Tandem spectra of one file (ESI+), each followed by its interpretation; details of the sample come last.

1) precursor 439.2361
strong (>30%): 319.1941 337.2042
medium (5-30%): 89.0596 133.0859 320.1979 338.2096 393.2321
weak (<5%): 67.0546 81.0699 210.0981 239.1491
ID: Low-mass fragments fit 133.0859 C6H13O3+, 89.0596 C4H9O2+. Possible markers: 89.0596 (polyethylene glycol unit). Formula candidates: C20H41O6P2+, score 0.25. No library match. Elutes at 7.3 min.

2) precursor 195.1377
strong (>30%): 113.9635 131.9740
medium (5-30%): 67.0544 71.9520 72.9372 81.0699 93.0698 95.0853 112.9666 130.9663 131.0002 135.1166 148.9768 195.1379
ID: Ion C12H19O2+, likely [M+H]+ of C12H18O2; structure open. Some main peaks are unassigned, so the spectrum may be mixed. Elutes at 7.3 min.

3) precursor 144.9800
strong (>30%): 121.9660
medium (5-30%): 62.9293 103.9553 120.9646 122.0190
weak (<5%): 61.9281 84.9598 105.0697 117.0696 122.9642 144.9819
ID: Likely inorganic or metal-containing ion. Estimated probability 0.80. Elutes at 7.3 min.

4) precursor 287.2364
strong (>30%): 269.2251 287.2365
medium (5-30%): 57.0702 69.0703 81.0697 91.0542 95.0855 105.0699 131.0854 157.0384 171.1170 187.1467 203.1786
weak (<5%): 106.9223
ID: Composition C20H31O+; not identified further. This scan alone may not settle the call. Estimated probability 0.97. Elutes at 7.4 min.
Peaks:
57.0702 = C4H9+
69.0703 = C5H9+
81.0697 = C6H9+
91.0542 = C7H7+
95.0855 = C7H11+
105.0699 = C8H9+
131.0854 = C10H11+
171.1170 = C13H15+
203.1786 = C15H23+ loss of C5H8O
269.2251 = C20H29+ loss of H2O
287.2365 = C20H31O+ (precursor)

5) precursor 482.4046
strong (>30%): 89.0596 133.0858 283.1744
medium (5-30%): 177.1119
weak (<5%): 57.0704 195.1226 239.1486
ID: Ion C25H56NO7+, likely [M+NH4]+ of C25H52O7; structure open. Estimated probability 0.89. Elutes at 7.4 min.
Possible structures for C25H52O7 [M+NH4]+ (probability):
CCCCCCCCCCCCCOCCOCCOCCOCCOCCOCCO, p=0.27
CCCCCCCCCCCC(C)OCCOCCOCCOCCOCCOCCO (in silico), p=0.08
other, p=0.65
Peaks:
283.1744 = C12H27O7+

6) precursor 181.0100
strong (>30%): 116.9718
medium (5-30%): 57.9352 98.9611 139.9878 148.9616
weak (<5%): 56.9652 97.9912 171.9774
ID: Likely inorganic or metal-containing ion. Estimated probability 0.80. Elutes at 7.4 min.

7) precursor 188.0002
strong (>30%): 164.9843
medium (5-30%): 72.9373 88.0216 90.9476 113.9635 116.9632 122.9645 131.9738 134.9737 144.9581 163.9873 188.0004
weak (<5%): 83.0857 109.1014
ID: Likely inorganic or metal-containing ion. Estimated probability 0.80. Elutes at 7.4 min.

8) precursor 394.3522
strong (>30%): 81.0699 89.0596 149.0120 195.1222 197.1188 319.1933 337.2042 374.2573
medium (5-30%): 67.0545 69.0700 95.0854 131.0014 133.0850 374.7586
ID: Composition C21H48NO5+; not identified further. This scan alone may not settle the call. Elutes at 7.4 min.

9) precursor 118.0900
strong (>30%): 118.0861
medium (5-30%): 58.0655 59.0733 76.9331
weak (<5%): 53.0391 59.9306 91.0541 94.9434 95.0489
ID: No confident formula. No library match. Elutes at 7.4 min.

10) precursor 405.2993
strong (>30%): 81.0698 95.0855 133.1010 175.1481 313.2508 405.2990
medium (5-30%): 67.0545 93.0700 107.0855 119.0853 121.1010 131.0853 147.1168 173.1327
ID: Composition C25H41O4+; not identified further. Estimated probability 1.00. Elutes at 7.4 min.
Peaks:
67.0545 = C5H7+
81.0698 = C6H9+
93.0700 = C7H9+
95.0855 = C7H11+
107.0855 = C8H11+
119.0853 = C9H11+
121.1010 = C9H13+
131.0853 = C10H11+
133.1010 = C10H13+
147.1168 = C11H15+
173.1327 = C13H17+
175.1481 = C13H19+
405.2990 = C25H41O4+ (precursor)

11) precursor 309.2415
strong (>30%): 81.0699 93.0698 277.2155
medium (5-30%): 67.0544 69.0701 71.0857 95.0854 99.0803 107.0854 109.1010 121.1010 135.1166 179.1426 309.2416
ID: Likely the lipid FA 18:3;O methyl ester (C19H32O3, [M+H]+). Estimated probability 0.73. Elutes at 7.4 min.
Peaks:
67.0544 = C5H7+
69.0701 = C5H9+
71.0857 = C5H11+
81.0699 = C6H9+
93.0698 = C7H9+
95.0854 = C7H11+
99.0803 = C6H11O+
107.0854 = C8H11+
109.1010 = C8H13+
121.1010 = C9H13+
135.1166 = C10H15+
179.1426 = C12H19O+
277.2155 = C18H29O2+ loss of CH4O
309.2416 = C19H33O3+ (precursor)

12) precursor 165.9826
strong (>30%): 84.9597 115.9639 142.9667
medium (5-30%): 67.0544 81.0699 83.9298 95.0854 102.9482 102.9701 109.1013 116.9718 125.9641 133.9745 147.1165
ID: Likely inorganic or metal-containing ion. Estimated probability 0.80. Elutes at 7.4 min.

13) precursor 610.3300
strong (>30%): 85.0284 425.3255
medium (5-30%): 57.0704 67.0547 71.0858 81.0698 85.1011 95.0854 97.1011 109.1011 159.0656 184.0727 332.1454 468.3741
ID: Low-mass fragments fit 109.1011 C8H13+, 97.1011 C7H13+, 95.0854 C7H11+, 85.1011 C6H13+, 85.0284 C4H5O2+, 81.0698 C6H9+, 71.0858 C5H11+, 67.0547 C5H7+, 57.0704 C4H9+. Formula candidates: C34H48N3O5S+, score 0.14. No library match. Elutes at 7.4 min.

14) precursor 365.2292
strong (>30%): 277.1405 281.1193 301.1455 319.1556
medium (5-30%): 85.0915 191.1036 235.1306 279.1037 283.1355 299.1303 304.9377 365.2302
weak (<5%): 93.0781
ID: Ion formula probably C19H34NaO5+. This ion alone may not settle the call. Some main peaks are unassigned, so the spectrum may be mixed. Elutes at 7.5 min.

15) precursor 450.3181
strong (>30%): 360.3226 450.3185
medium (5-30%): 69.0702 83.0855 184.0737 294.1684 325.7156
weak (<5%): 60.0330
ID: Ion formula probably C24H45NNaO5+. Estimated probability 0.50. Elutes at 7.5 min.
Peaks:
69.0702 = C5H9+
83.0855 = C6H11+
294.1684 = C14H25NNaO4+
360.3226 = C22H43NNaO+ loss of C2H2O4
450.3185 = C24H45NNaO5+ (precursor)

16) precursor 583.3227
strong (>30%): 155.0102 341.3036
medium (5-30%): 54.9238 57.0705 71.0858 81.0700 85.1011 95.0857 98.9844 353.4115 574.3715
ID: Likely the lipid LPI 18:0 (C27H53O12P, [M+H-H2O]+). Estimated probability 0.82. Elutes at 7.5 min.
Peaks:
57.0705 = C4H9+
71.0858 = C5H11+
81.0700 = C6H9+
85.1011 = C6H13+
95.0857 = C7H11+
98.9844 = H4O4P+
155.0102 = C3H8O5P+
341.3036 = C21H41O3+

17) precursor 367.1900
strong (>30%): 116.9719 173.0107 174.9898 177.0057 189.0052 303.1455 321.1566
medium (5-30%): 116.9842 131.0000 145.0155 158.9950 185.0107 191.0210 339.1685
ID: No confident formula. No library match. Elutes at 7.5 min.

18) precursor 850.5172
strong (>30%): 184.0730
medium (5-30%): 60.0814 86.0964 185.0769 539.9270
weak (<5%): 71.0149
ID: Ion formula probably C44H78NNaO11P+. Estimated probability 0.69. Elutes at 7.5 min.
Peaks:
60.0814 = C3H10N+
86.0964 = C5H12N+

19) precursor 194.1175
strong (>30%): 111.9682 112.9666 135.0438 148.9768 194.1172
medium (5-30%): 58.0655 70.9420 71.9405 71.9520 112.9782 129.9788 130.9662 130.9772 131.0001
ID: Tentatively (4-carboxyphenyl)methyl-trimethylazanium, C[N+](C)(C)Cc1ccc(C(=O)O)cc1 (C11H16NO2, [M]+). Some main peaks are unassigned, so the spectrum may be mixed. Elutes at 7.5 min.

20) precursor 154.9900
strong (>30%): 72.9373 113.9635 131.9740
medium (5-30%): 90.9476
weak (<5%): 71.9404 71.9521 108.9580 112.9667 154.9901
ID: Likely inorganic or metal-containing ion. Estimated probability 0.80. Elutes at 7.5 min.

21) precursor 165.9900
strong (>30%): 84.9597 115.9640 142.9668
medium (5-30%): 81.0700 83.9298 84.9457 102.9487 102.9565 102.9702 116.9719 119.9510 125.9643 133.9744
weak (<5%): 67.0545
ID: Likely inorganic or metal-containing ion. Estimated probability 0.80. Elutes at 7.5 min.

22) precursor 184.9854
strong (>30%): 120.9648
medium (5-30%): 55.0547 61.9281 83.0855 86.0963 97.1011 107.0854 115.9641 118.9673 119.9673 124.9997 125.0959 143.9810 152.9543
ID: Likely inorganic or metal-containing ion. Estimated probability 0.80. Elutes at 7.5 min.

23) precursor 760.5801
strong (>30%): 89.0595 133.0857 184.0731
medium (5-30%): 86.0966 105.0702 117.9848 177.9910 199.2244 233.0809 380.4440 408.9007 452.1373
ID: Low-mass fragments fit 133.0857 C6H13O3+, 105.0702 C8H9+, 89.0595 C4H9O2+, 86.0966 C5H12N+. Possible markers: 133.0857 (polyethylene glycol unit), 89.0595 (polyethylene glycol unit). No confident formula. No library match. Elutes at 7.6 min.

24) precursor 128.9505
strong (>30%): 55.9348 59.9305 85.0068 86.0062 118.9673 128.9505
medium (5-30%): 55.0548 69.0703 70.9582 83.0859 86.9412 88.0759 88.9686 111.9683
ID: Likely inorganic or metal-containing ion. Estimated probability 0.80. Elutes at 7.6 min.

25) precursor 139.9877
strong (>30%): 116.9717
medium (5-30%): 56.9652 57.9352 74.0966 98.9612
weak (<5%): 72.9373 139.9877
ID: Likely inorganic or metal-containing ion. This scan alone may not settle the call. Estimated probability 0.78. Elutes at 7.6 min.

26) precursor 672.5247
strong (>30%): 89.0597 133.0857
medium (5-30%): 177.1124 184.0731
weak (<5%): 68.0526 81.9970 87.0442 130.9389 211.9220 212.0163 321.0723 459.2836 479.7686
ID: Ion C34H74NO11+, likely [M+NH4]+ of C34H70O11; structure open. Estimated probability 0.90. Elutes at 7.6 min.
Possible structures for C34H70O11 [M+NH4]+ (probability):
CCCCCCCCCCCCCCOCCOCCOCCOCCOCCOCCOCCOCCOCCOCCO, p=0.28
CCCCCCCCCCCCC(C)OCCOCCOCCOCCOCCOCCOCCOCCOCCOCCO (in silico), p=0.05
other, p=0.67
Peaks:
89.0597 = C4H9O2+
133.0857 = C6H13O3+
177.1124 = C8H17O4+
184.0731 = C9H12O4+•

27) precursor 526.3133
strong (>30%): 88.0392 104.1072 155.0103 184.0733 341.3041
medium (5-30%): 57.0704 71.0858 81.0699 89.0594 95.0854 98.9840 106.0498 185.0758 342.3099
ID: Tentatively the lipid LPS 18:0 (C24H48NO9P, [M+H]+). Estimated probability 0.91. Elutes at 7.6 min.
Peaks:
57.0704 = C4H9+
71.0858 = C5H11+
81.0699 = C6H9+
88.0392 = C3H6NO2+
89.0594 = C4H9O2+
95.0854 = C7H11+
98.9840 = H4O4P+
104.1072 = C5H14NO+
106.0498 = C3H8NO3+
155.0103 = C3H8O5P+
184.0733 = C5H15NO4P+
341.3041 = C21H41O3+

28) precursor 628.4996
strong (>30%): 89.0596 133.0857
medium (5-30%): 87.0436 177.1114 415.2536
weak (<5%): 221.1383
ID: Tentatively CCCCCCCCCCCCCCOCCOCCOCCOCCOCCOCCOCCOCCOCCO or a related isomer (C32H66O10, [M+NH4]+). Class: Organooxygen compounds. Estimated probability 0.66. Elutes at 7.6 min.
Possible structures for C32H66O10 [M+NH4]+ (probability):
CCCCCCCCCCCCCCOCCOCCOCCOCCOCCOCCOCCOCCOCCO, p=0.66
other, p=0.34
Peaks:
87.0436 = C4H7O2+
89.0596 = C4H9O2+
133.0857 = C6H13O3+
177.1114 = C8H17O4+
415.2536 = C18H39O10+

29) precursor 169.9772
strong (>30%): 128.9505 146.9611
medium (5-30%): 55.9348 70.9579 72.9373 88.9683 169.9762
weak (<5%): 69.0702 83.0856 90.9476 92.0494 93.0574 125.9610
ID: Likely inorganic or metal-containing ion. Estimated probability 0.80. Elutes at 7.7 min.

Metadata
Organism or sample type: Mus musculus
Acquired on: Q Exactive
Study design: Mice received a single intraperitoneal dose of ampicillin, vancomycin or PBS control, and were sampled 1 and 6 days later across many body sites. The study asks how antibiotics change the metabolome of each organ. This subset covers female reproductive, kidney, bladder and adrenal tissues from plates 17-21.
Sample: extract: methanol-water (1:1); material: ovary; sex: female; method: C18 reverse phase, positive ESI, Q Exactive
Study: ABX 3D Mouse Plates 17-21
